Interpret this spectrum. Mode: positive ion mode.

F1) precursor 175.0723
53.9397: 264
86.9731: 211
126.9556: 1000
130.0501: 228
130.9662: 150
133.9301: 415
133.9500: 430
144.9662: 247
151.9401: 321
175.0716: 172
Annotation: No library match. No formula scored well. Precursor loses CH3NO to 130.0501. tR 34 s.

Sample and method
Species: Mus musculus
Instrument: Q Exactive
Preparation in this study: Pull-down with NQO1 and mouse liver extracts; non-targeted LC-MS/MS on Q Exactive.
Material: liver extract
Project: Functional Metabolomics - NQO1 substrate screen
